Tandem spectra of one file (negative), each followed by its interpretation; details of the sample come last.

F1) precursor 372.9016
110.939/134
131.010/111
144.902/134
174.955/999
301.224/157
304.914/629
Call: Likely inorganic or metal-containing ion. This scan alone may not settle the call. (p = 0.78). Observed at 22.4 min. Collision energy 25.

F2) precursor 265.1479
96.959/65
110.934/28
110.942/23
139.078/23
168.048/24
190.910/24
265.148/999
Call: Best ion formula, uncertain: C12H25O4S-. Observed at 22.3 min. Collision energy 25.

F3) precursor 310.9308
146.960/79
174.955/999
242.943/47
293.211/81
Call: Likely inorganic or metal-containing ion. (p = 0.80) The spectrum may be mixed. Observed at 22.4 min. Collision energy 25.

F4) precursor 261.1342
110.938/177
125.096/312
187.097/999 C9H15O4- (C3H6O2 lost)
229.145/205
261.135/393 C12H21O6- (precursor)
Call: Best ion formula, uncertain: C12H21O6-. Likely class: Hydroxy acids and derivatives. (p = 0.74). Observed at 22.4 min. Collision energy 25.

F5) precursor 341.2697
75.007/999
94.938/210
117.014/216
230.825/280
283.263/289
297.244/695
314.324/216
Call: Best ion formula, uncertain: C20H37O4-. This scan alone may not settle the call. Observed at 22.4 min. Collision energy 25.

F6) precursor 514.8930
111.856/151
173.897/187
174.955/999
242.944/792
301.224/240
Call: Likely inorganic or metal-containing ion. This scan alone may not settle the call. (p = 0.78). Observed at 22.4 min. Collision energy 25.

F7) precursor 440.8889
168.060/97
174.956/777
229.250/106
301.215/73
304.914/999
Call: Likely inorganic or metal-containing ion. This scan alone may not settle the call. (p = 0.78). Observed at 22.4 min. Collision energy 25.

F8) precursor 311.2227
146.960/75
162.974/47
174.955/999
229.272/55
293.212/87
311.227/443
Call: Best ion formula, uncertain: C18H31O4-. Some main peaks are unassigned, so the spectrum may be mixed. The spectrum may be mixed. Observed at 22.4 min. Collision energy 25.

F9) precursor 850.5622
110.940/277
191.882/218
228.775/334
255.231/390
283.243/309 C21H31-
301.235/262
327.233/999 C22H31O2-
381.467/302
790.537/986 C45H77NO8P- (C2H4O2 lost)
Call: The ion is C47H81NO10P-. Likely class: Glycerophospholipids. This scan alone may not settle the call. (p = 0.91). Observed at 22.4 min. Collision energy 25.

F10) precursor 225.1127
110.941/153
118.044/118
181.123/286 C11H17O2- (CO2 lost)
207.102/145 C12H15O3- (H2O lost)
225.113/999 C12H17O4- (precursor)
Call: Likely formula C12H18O4 ([M-H]-, ion C12H17O4-). This scan alone may not settle the call. (p = 0.81) The spectrum may be mixed. Observed at 22.4 min. Collision energy 25.

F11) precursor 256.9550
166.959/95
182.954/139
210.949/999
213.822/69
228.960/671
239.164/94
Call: Likely inorganic or metal-containing ion. (p = 0.80). Observed at 22.4 min. Collision energy 25.

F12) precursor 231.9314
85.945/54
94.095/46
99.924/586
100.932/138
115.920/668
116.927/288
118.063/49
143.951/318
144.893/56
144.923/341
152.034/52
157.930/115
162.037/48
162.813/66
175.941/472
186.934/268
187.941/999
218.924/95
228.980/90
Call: Likely inorganic or metal-containing ion. (p = 0.80). Observed at 22.4 min. Collision energy 25.

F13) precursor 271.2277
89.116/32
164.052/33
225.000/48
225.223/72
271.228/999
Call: The ion is C16H31O3-. Observed at 22.4 min. Collision energy 25.

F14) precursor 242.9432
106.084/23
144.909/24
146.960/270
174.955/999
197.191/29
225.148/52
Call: Likely inorganic or metal-containing ion. This scan alone may not settle the call. (p = 0.78). Observed at 22.4 min. Collision energy 25.

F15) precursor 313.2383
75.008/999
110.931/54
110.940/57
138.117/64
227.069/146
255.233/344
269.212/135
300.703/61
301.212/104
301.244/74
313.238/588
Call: Likely formula C18H34O4 ([M-H]-, ion C18H33O4-). Observed at 22.4 min. Collision energy 25.

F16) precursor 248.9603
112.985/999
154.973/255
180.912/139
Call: Likely inorganic or metal-containing ion. (p = 0.80) The spectrum may be mixed. Observed at 22.4 min. Collision energy 25.

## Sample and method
Sample origin: Mus musculus
MS platform: Thermo Q Exactive Plus Orbitrap
Study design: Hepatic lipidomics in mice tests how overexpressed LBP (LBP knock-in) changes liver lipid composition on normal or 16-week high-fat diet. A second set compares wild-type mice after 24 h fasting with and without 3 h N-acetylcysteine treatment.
Material: liver
Method: negative mode, reversed phase C18
Treatment: 24 h fasting, no NAC
Genotype: wild type
Sample: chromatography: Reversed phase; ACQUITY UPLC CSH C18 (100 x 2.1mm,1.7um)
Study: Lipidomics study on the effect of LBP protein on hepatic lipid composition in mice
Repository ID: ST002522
